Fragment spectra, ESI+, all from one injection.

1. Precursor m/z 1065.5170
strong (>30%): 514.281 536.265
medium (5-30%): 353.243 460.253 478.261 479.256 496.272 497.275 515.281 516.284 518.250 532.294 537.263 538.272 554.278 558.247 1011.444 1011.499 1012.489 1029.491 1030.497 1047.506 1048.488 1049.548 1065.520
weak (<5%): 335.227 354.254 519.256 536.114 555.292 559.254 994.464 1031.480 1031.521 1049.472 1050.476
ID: Ion formula probably C52H86KN2O14S2+. This ion alone may not settle the call. Much of the strong signal is not assigned to this ion. Eluted at 250 s.

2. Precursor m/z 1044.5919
strong (>30%): 462.269 463.269 514.280 516.296 538.278 539.284
medium (5-30%): 148.006 [C4H6NO3S+] 208.069 335.227 [C17H35O4S+] 337.252 338.257 353.241 460.237 460.261 461.247 464.272 478.262 479.266 480.275 481.283 496.270 497.273 498.204 498.285 499.285 515.287 517.299 518.264 520.273 521.289 532.295 536.211 536.267 540.276 560.263 1031.607
ID: Ion formula probably C52H90N3O14S2+. This ion alone may not settle the call. Estimated probability 0.87. Eluted at 252 s.

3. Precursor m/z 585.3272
strong (>30%): 255.210 [C19H27+] 355.264 [C24H35O2+] 356.266
medium (5-30%): 141.022 147.119 161.139 181.123 [C11H17O2+] 185.130 213.147 253.199 254.206 319.250 [C17H35O5+] 337.253 357.273 373.282 558.006
weak (<5%): 107.092 131.089 135.118 149.139 187.149 189.169 196.123 215.161 227.122 247.160 256.209 257.216 273.105 273.190 295.243 [C22H31+] 337.151 355.192 431.255 550.232 552.219
ID: Ion formula C30H49O11+; adduct and structure open. Class: Steroids and steroid derivatives. This scan alone may not settle the call. Estimated probability 0.95. Eluted at 271 s.
Possible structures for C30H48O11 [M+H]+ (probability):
  hyocholate 6-O-(beta-glucuronate), CC(CCC(=O)O)C1CCC2C3C(O)C(OC4OC(C(=O)O)C(O)C(O)C4O)C4CC(O)CCC4(C)C3CCC12C (0.07)
  CC(CCC(=O)O)C1CCC2C3C(OC4OC(C(=O)O)C(O)C(O)C4O)C(O)C4CC(O)CCC4(C)C3CCC12C (0.05)
  something else (0.88)

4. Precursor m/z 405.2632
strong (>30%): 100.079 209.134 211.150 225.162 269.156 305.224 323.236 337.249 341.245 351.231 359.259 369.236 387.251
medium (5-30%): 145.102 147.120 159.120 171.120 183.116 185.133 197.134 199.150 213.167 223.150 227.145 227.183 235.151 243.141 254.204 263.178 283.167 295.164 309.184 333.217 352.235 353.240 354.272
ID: C24H37O5+; most likely C24H36O5 as [M+H]+. No structure assigned. Eluted at 275 s.

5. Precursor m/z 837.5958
strong (>30%): 430.293
medium (5-30%): 427.235 428.256 429.262 431.252 431.297 432.283 576.308
weak (<5%): 166.047 389.262 393.283 427.199 446.184 [C23H28NO8+] 448.296 541.298 600.138 616.277 618.309 632.275
ID: C48H82N2NaO8+; most likely C24H41NO4 as [2M+Na]+. No structure assigned. Class: Steroids and steroid derivatives. This ion alone may not settle the call. Estimated probability 0.88. Eluted at 277 s.

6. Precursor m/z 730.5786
strong (>30%): 184.073 [C5H15NO4P+] 339.287
medium (5-30%): 135.001 185.056 185.081 [C9H13O4+] 200.940 216.951 307.293 340.295 392.295 393.280
ID: Ion formula probably C41H81NO7P+. Eluted at 488 s.

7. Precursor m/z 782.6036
strong (>30%): 184.074 [C5H15NO4P+]
medium (5-30%): 146.984 [C4H4O4P+] 601.502 641.594 [C43H77O3+]
weak (<5%): 125.003 127.151 155.180 164.986 165.001 185.080 226.952 242.932 358.310 389.309 441.238 447.350 506.368 577.500 578.514 579.496 579.541 598.484 598.529 598.557 599.465 599.509 600.497 602.503 641.427 642.584 [C42H76NO3+] 643.596 722.534 723.428 723.494 725.500 726.551
ID: C45H85NO7P+; most likely C45H84NO7P as [M+H]+. No structure assigned. Estimated probability 0.91. Eluted at 500 s.

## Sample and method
Source given for the study: animalia
Instrument: maXis
Preparation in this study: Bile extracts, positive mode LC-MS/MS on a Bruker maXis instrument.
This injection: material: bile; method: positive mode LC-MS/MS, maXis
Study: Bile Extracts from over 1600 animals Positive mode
Keywords: Bile Acids, Animals, Bile Salts
